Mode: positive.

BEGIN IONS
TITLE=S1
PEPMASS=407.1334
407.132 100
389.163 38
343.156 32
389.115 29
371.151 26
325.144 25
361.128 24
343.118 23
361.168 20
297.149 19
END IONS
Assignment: Composition C20H23O9+; not identified further. Possibly formed in the source. RT = 5.5 min.
Peak assignments: 343.118: C19H19O6+ (loss of CH2O2 + H2O); 361.128: C19H21O7+ (loss of CH2O2); 407.132: C20H23O9+ (precursor)

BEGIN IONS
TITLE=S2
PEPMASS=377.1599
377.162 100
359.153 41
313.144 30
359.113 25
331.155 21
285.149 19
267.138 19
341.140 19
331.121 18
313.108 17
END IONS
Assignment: Ion C20H25O7+, likely [M+H]+ of C20H24O7; structure open. RT = 5.2 min.
Peak assignments: 267.138: C18H19O2+ (loss of C2H6O5); 285.149: C18H21O3+ (loss of C2H4O4); 313.108: C18H17O5+ (loss of C2H8O2); 313.144: C19H21O4+ (loss of CH2O2 + H2O); 331.155: C19H23O5+ (loss of CH2O2); 377.162: C20H25O7+ (precursor)
Structure candidates for C20H24O7 [M+H]+, most likely first: Ailanthone, C=C1C(O)C2(O)OCC34C(CC5C(C)=CC(=O)C(O)C5(C)C23)OC(=O)CC14 7%; CC1C(=O)OC2CC34C5CC(C(C)(C)C)C36CC(=O)OC6OC4(C(=O)O5)C21 5%; Shinjudilactone, CC1=CC(=O)C(O)C2(C)C1CC1OC(=O)CC3C(C)C4(O)C(=O)OCC13C42 5%; other 83%

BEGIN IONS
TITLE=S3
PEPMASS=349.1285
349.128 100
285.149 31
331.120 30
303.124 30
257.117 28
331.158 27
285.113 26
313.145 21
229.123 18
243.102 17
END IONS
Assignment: Ion C18H21O7+, likely [M+H]+ of C18H20O7; structure open. RT = 5.2 min.
Peak assignments: 229.123: C15H17O2+ (loss of C3H4O5); 243.102: C15H15O3+ (loss of C3H6O4); 257.117: C16H17O3+ (loss of C2H4O4); 285.113: C17H17O4+ (loss of CH2O2 + H2O); 349.128: C18H21O7+ (precursor)

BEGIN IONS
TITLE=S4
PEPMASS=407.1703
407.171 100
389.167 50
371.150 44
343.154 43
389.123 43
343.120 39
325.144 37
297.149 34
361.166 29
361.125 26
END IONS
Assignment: Ion C21H27O8+, likely [M+H]+ of C21H26O8; structure open. RT = 5.7 min.
Peak assignments: 297.149: C19H21O3+ (loss of C2H6O5); 325.144: C20H21O4+ (loss of CH6O4); 343.154: C20H23O5+ (loss of CH2O2 + H2O); 371.150: C21H23O6+ (loss of 2 H2O); 407.171: C21H27O8+ (precursor)

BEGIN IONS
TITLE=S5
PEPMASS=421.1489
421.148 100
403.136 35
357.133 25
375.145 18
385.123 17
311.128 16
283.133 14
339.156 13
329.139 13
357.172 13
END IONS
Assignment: Composition C21H25O9+; not identified further. RT = 5.4 min.
Peak assignments: 283.133: C18H19O3+ (loss of C3H6O6); 311.128: C19H19O4+ (loss of C2H6O5); 329.139: C19H21O5+ (loss of C2H4O4); 357.133: C20H21O6+ (loss of CH2O2 + H2O); 375.145: C20H23O7+ (loss of CH2O2); 421.148: C21H25O9+ (precursor)

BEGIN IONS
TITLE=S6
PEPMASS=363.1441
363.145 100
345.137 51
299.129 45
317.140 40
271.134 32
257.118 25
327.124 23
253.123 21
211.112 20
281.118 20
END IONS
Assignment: Ion C19H23O7+, likely [M+H]+ of C19H22O7; structure open. RT = 5.3 min.
Peak assignments: 211.112: C15H15O+ (loss of C4H8O6); 253.123: C17H17O2+ (loss of C2H6O5); 257.118: C16H17O3+ (loss of C3H6O4); 271.134: C17H19O3+ (loss of C2H4O4); 281.118: C18H17O3+ (loss of CH6O4); 299.129: C18H19O4+ (loss of CH2O2 + H2O); 327.124: C19H19O5+ (loss of 2 H2O); 363.145: C19H23O7+ (precursor)

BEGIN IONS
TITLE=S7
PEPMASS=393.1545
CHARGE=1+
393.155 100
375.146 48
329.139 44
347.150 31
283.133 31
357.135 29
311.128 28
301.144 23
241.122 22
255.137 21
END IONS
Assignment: Ion C20H25O8+, likely [M+H]+ of C20H24O8; structure open. RT = 5.4 min.
Peak assignments: 241.122: C16H17O2+ (loss of C4H8O6); 255.137: C17H19O2+ (loss of C3H6O6); 283.133: C18H19O3+ (loss of C2H6O5); 301.144: C18H21O4+ (loss of C2H4O4); 311.128: C19H19O4+ (loss of CH6O4); 329.139: C19H21O5+ (loss of CH2O2 + H2O); 347.150: C19H23O6+ (loss of CH2O2); 357.135: C20H21O6+ (loss of 2 H2O); 393.155: C20H25O8+ (precursor)

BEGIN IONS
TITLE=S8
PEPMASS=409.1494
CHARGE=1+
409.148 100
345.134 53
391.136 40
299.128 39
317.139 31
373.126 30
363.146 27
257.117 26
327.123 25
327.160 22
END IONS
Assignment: [M+H]+ of C20H24O9; a weak lead is Eurycomanone, C=C1C(O)C2(O)OCC34C(CC5C(C)=CC(=O)C(O)C5(C)C23)OC(=O)C(O)C14O or something close to it. RT = 5.3 min.
Peak assignments: 257.117: C16H17O3+ (loss of C4H8O6); 299.128: C18H19O4+ (loss of C2H6O5); 317.139: C18H21O5+ (loss of C2H4O4); 327.123: C19H19O5+ (loss of CH6O4); 345.134: C19H21O6+ (loss of CH2O2 + H2O); 409.148: C20H25O9+ (precursor)
Structure candidates for C20H24O9 [M+H]+, most likely first: Eurycomanone, C=C1C(O)C2(O)OCC34C(CC5C(C)=CC(=O)C(O)C5(C)C23)OC(=O)C(O)C14O 16%; CC1C(=O)OC2C(O)C34C5CC(C(C)(C)C)C36CC(=O)OC6OC4(C(=O)O5)C12O 7%; CC1=CC(=O)C(O)C2(C)C1CC1OC(=O)C(O)C3(O)C(C)C4(O)C(=O)OCC13C42 4%; other 73%

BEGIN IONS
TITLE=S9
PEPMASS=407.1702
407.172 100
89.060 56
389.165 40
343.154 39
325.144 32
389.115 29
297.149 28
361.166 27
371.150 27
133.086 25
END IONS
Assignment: Ion C21H27O8+, likely [M+H]+ of C21H26O8; structure open. Likely class: Prenol lipids. RT = 5.8 min.
Peak assignments: 89.060: C4H9O2+; 133.086: C6H13O3+; 297.149: C19H21O3+ (loss of C2H6O5); 325.144: C20H21O4+ (loss of CH6O4); 343.154: C20H23O5+ (loss of CH2O2 + H2O); 407.172: C21H27O8+ (precursor)

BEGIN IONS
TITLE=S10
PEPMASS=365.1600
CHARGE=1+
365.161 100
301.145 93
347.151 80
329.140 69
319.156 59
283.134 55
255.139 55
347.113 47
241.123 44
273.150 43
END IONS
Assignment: Ion C19H25O7+, likely [M+H]+ of C19H24O7; structure open. RT = 5.8 min.
Peak assignments: 241.123: C16H17O2+ (loss of C3H8O5); 255.139: C17H19O2+ (loss of C2H6O5); 273.150: C17H21O3+ (loss of C2H4O4); 283.134: C18H19O3+ (loss of CH6O4); 365.161: C19H25O7+ (precursor)

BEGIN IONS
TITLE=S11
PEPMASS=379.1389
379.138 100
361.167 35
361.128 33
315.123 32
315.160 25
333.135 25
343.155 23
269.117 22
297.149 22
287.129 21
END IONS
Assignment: Composition C19H23O8+; not identified further. RT = 5.7 min.
Peak assignments: 269.117: C17H17O3+ (loss of C2H6O5); 287.129: C17H19O4+ (loss of C2H4O4); 315.123: C18H19O5+ (loss of CH2O2 + H2O); 361.128: C19H21O7+ (loss of H2O); 379.138: C19H23O8+ (precursor)

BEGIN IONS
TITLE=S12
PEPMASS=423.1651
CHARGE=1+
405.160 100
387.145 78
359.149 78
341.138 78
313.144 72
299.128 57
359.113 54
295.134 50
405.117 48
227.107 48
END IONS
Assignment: Ion C21H27O9+, likely [M+H]+ of C21H26O9; structure open. RT = 5.2 min.
Peak assignments: 227.107: C15H15O2+ (loss of C6H12O7); 295.134: C19H19O3+ (loss of C2H8O6); 299.128: C18H19O4+ (loss of C3H8O5); 313.144: C19H21O4+ (loss of C2H6O5); 341.138: C20H21O5+ (loss of CH6O4); 359.113: C19H19O7+ (loss of C2H8O2); 359.149: C20H23O6+ (loss of CH2O2 + H2O); 387.145: C21H23O7+ (loss of 2 H2O)

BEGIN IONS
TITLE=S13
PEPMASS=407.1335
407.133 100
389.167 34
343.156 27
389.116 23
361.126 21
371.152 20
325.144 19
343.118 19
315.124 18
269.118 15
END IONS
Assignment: Composition C20H23O9+; not identified further. Possibly formed in the source. RT = 5.3 min.
Peak assignments: 269.118: C17H17O3+ (loss of C3H6O6); 343.118: C19H19O6+ (loss of CH2O2 + H2O); 407.133: C20H23O9+ (precursor)

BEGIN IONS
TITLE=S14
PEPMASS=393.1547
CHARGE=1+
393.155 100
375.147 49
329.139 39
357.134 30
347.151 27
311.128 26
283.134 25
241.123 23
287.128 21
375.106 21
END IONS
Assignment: Ion C20H25O8+, likely [M+H]+ of C20H24O8; structure open. RT = 5.2 min.
Peak assignments: 241.123: C16H17O2+ (loss of C4H8O6); 283.134: C18H19O3+ (loss of C2H6O5); 287.128: C17H19O4+ (loss of C3H6O4); 311.128: C19H19O4+ (loss of CH6O4); 329.139: C19H21O5+ (loss of CH2O2 + H2O); 357.134: C20H21O6+ (loss of 2 H2O); 393.155: C20H25O8+ (precursor)

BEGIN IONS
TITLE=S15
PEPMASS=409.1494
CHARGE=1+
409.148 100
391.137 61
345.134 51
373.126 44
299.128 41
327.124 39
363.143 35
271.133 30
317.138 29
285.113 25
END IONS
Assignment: Composition C20H25O9+; not identified further. RT = 5.5 min.
Peak assignments: 271.133: C17H19O3+ (loss of C3H6O6); 285.113: C17H17O4+ (loss of C3H8O5); 299.128: C18H19O4+ (loss of C2H6O5); 317.138: C18H21O5+ (loss of C2H4O4); 327.124: C19H19O5+ (loss of CH6O4); 345.134: C19H21O6+ (loss of CH2O2 + H2O); 363.143: C19H23O7+ (loss of CH2O2); 409.148: C20H25O9+ (precursor)

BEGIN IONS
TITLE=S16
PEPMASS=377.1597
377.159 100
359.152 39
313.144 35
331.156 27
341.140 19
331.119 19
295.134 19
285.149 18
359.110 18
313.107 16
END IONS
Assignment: Ion C20H25O7+, likely [M+H]+ of C20H24O7; structure open. RT = 5.5 min.
Peak assignments: 285.149: C18H21O3+ (loss of C2H4O4); 295.134: C19H19O3+ (loss of CH6O4); 313.107: C18H17O5+ (loss of C2H8O2); 313.144: C19H21O4+ (loss of CH2O2 + H2O); 331.119: C18H19O6+ (loss of C2H6O); 377.159: C20H25O7+ (precursor)
Structure candidates for C20H24O7 [M+H]+, most likely first: Ailanthone, C=C1C(O)C2(O)OCC34C(CC5C(C)=CC(=O)C(O)C5(C)C23)OC(=O)CC14 7%; CC1C(=O)OC2CC34C5CC(C(C)(C)C)C36CC(=O)OC6OC4(C(=O)O5)C21 5%; Shinjudilactone, CC1=CC(=O)C(O)C2(C)C1CC1OC(=O)CC3C(C)C4(O)C(=O)OCC13C42 5%; other 83%

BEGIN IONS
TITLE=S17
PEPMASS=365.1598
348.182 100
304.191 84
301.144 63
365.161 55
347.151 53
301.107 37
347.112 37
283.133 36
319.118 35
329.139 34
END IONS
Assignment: Ion C19H25O7+, likely [M+H]+ of C19H24O7; structure open. RT = 5.5 min.
Peak assignments: 283.133: C18H19O3+ (loss of CH6O4); 301.107: C17H17O5+ (loss of C2H8O2); 301.144: C18H21O4+ (loss of CH2O2 + H2O); 319.118: C17H19O6+ (loss of C2H6O); 329.139: C19H21O5+ (loss of 2 H2O); 365.161: C19H25O7+ (precursor)

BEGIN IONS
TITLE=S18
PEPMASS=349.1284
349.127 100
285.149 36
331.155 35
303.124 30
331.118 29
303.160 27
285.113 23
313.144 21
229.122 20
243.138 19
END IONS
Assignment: Ion C18H21O7+, likely [M+H]+ of C18H20O7; structure open. RT = 5.8 min.
Peak assignments: 229.122: C15H17O2+ (loss of C3H4O5); 243.138: C16H19O2+ (loss of C2H2O5); 285.113: C17H17O4+ (loss of CH2O2 + H2O); 303.124: C17H19O5+ (loss of CH2O2); 331.118: C18H19O6+ (loss of H2O); 349.127: C18H21O7+ (precursor)

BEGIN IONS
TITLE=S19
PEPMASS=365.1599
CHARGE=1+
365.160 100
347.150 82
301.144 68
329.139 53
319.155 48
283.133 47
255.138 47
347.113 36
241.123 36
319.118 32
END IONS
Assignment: Ion C19H25O7+, likely [M+H]+ of C19H24O7; structure open. RT = 5.7 min.
Peak assignments: 241.123: C16H17O2+ (loss of C3H8O5); 255.138: C17H19O2+ (loss of C2H6O5); 283.133: C18H19O3+ (loss of CH6O4); 301.144: C18H21O4+ (loss of CH2O2 + H2O); 319.118: C17H19O6+ (loss of C2H6O); 319.155: C18H23O5+ (loss of CH2O2); 329.139: C19H21O5+ (loss of 2 H2O); 365.160: C19H25O7+ (precursor)

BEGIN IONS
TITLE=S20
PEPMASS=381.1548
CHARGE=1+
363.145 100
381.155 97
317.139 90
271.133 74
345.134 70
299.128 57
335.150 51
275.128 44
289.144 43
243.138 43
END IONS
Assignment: Ion C19H25O8+, likely [M+H]+ of C19H24O8; structure open. RT = 5.8 min.
Peak assignments: 243.138: C16H19O2+ (loss of C3H6O6); 271.133: C17H19O3+ (loss of C2H6O5); 275.128: C16H19O4+ (loss of C3H6O4); 289.144: C17H21O4+ (loss of C2H4O4); 299.128: C18H19O4+ (loss of CH6O4); 317.139: C18H21O5+ (loss of CH2O2 + H2O); 335.150: C18H23O6+ (loss of CH2O2); 345.134: C19H21O6+ (loss of 2 H2O); 381.155: C19H25O8+ (precursor)

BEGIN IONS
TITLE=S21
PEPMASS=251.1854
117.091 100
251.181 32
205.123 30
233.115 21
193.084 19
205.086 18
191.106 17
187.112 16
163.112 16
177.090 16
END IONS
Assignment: Ion C12H27O5+, likely [M+H]+ of C12H26O5; structure open. RT = 5.5 min

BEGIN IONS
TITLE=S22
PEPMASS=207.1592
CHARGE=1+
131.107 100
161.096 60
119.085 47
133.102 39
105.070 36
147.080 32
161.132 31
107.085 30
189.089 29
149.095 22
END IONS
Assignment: Ion C10H23O4+, likely [M+H]+ of C10H22O4; structure open. RT = 5.6 min

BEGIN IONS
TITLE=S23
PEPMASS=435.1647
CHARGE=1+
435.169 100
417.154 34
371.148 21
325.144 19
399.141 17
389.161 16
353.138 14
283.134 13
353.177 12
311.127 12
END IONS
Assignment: Neutral losses: H2O to 417.154, CH2O2 + H2O to 371.148. RT = 5.8 min

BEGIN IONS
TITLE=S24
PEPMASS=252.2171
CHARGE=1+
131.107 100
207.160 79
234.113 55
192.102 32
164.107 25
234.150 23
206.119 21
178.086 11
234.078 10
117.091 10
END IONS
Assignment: Ion C12H30NO4+, likely [M+NH4]+ of C12H26O4; structure open. This scan alone may not settle the call. RT = 5.5 min.
Peak assignments: 117.091: C6H13O2+ (loss of C6H17NO2); 131.107: C7H15O2+ (loss of C5H15NO2); 207.160: C10H23O4+ (loss of C2H7N)

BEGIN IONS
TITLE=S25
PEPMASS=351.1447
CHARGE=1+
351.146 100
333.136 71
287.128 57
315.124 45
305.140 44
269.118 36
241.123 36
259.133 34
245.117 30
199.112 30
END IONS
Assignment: Ion C18H23O7+, likely [M+H]+ of C18H22O7; structure open. RT = 5.2 min.
Peak assignments: 199.112: C14H15O+ (loss of C4H8O6); 241.123: C16H17O2+ (loss of C2H6O5); 245.117: C15H17O3+ (loss of C3H6O4); 259.133: C16H19O3+ (loss of C2H4O4); 269.118: C17H17O3+ (loss of CH6O4); 287.128: C17H19O4+ (loss of CH2O2 + H2O); 315.124: C18H19O5+ (loss of 2 H2O); 351.146: C18H23O7+ (precursor)

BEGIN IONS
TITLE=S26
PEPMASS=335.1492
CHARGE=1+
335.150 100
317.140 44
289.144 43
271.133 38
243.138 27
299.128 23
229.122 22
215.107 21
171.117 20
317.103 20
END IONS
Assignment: Ion C18H23O6+, likely [M+H]+ of C18H22O6; structure open. RT = 5.7 min.
Peak assignments: 171.117: C13H15+ (loss of C5H8O6); 215.107: C14H15O2+ (loss of C4H8O4); 229.122: C15H17O2+ (loss of C3H6O4); 243.138: C16H19O2+ (loss of C2H4O4); 271.133: C17H19O3+ (loss of CH2O2 + H2O); 289.144: C17H21O4+ (loss of CH2O2); 299.128: C18H19O4+ (loss of 2 H2O); 335.150: C18H23O6+ (precursor)

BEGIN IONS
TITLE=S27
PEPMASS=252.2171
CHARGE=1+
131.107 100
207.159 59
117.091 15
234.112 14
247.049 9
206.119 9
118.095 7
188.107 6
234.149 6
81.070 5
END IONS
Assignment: Ion C12H30NO4+, likely [M+NH4]+ of C12H26O4; structure open. Likely class: Organooxygen compounds. RT = 5.4 min.
Peak assignments: 81.070: C6H9+ (loss of C6H21NO4); 117.091: C6H13O2+ (loss of C6H17NO2); 131.107: C7H15O2+ (loss of C5H15NO2); 207.159: C10H23O4+ (loss of C2H7N)

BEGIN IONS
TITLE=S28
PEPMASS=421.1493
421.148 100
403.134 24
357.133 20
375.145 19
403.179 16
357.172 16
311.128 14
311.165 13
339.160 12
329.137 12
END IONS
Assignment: Composition C21H25O9+; not identified further. RT = 5.7 min.
Peak assignments: 311.128: C19H19O4+ (loss of C2H6O5); 357.133: C20H21O6+ (loss of CH2O2 + H2O); 375.145: C20H23O7+ (loss of CH2O2); 421.148: C21H25O9+ (precursor)

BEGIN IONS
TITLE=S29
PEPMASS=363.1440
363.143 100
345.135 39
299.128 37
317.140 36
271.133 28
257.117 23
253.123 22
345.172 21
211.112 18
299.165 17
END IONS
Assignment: Ion C19H23O7+, likely [M+H]+ of C19H22O7; structure open. RT = 5.6 min.
Peak assignments: 211.112: C15H15O+ (loss of C4H8O6); 253.123: C17H17O2+ (loss of C2H6O5); 257.117: C16H17O3+ (loss of C3H6O4); 271.133: C17H19O3+ (loss of C2H4O4); 299.128: C18H19O4+ (loss of CH2O2 + H2O); 345.135: C19H21O6+ (loss of H2O); 363.143: C19H23O7+ (precursor)

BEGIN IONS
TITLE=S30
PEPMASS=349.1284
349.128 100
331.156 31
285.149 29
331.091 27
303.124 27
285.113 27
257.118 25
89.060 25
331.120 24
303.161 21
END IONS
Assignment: Best ion formula, uncertain: C18H21O7+. RT = 5.5 min.
Peak assignments: 89.060: C4H9O2+; 257.118: C16H17O3+ (loss of C2H4O4); 285.113: C17H17O4+ (loss of CH2O2 + H2O); 303.124: C17H19O5+ (loss of CH2O2); 349.128: C18H21O7+ (precursor)

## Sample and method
Source given for the study: environmental samples
MS platform: Q Exactive
Sample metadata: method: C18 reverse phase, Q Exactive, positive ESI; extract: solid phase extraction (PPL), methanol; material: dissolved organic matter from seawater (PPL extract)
Dataset: Lab ETNP 2017 and 2018
